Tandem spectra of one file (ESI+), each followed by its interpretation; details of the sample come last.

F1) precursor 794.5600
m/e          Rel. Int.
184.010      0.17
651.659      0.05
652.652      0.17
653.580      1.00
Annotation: Tentative composition C45H79NO8P+. The selected precursor is its M+2 isotope peak. Retention 55.9 min.

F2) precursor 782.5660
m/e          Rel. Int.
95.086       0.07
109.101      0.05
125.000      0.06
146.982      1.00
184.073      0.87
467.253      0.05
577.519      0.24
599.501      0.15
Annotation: Composition C42H82NNaO8P+; not identified further. Class: Glycerophospholipids. Retention 55.6 min.
Peaks: 467.253 C23H41NaO6P+; 146.982 C2H5NaO4P+; 109.101 C8H13+; 95.086 C7H11+

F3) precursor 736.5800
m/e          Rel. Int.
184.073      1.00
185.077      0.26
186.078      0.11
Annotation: A weak lead: PC O-32:0;O, C40H82NO8P, [M+H]+. Retention 56.4 min.
Peaks: 184.073 C5H15NO4P+

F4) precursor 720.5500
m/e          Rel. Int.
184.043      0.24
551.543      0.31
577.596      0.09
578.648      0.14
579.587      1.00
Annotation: Candidate ion formulas, none certain: C39H79NO8P+ (69% of fragment height). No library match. Retention 55.4 min.

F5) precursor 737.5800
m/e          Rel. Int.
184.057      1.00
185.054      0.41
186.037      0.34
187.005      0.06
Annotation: Candidate ion formulas, none certain: C39H82N2O8P+ (96% of fragment height). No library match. Retention 55.5 min.

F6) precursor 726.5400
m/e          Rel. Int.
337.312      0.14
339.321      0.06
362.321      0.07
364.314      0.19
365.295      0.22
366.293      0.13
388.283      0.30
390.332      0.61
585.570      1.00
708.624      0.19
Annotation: Tentative composition C41H77NO7P+. This scan alone may not settle the call. Retention 55.3 min.

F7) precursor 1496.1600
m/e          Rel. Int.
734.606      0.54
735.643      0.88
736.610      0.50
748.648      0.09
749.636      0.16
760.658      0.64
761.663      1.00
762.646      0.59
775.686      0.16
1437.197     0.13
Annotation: Tentative composition C82H165N2O16P2+. This ion alone may not settle the call. Much of the strong signal is not assigned to this ion. Retention 55.1 min.

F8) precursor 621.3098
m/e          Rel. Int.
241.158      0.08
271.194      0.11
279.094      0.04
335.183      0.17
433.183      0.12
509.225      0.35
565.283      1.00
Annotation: C33H51O7P2+; most likely C33H50O7P2 as [M+H]+. No structure assigned. Class: Benzene and substituted derivatives. This scan alone may not settle the call. Retention 56.3 min.
Structure candidates for C33H50O7P2 [M+H]+, most likely first: CC(C)(C)c1ccc(OP2OCC3(CO2)COP(=O)(Oc2ccc(C(C)(C)C)cc2C(C)(C)C)OC3)c(C(C)(C)C)c1 (0.29); CC(C)(C)c1ccc(OP2(=O)OCC3(CO2)COP(=O)(c2ccc(C(C)(C)C)cc2C(C)(C)C)OC3)c(C(C)(C)C)c1 (in silico) (0.03); something else (0.68)
Peaks: 565.283 C30H47O6P2+; 509.225 C26H39O6P2+

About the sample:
Species: Mus musculus
Instrument: LTQ Orbitrap Velos
Sample metadata: material: lung; time: 4 days; method: lipidomics LC-MS/MS positive mode, LTQ Orbitrap Velos
Study: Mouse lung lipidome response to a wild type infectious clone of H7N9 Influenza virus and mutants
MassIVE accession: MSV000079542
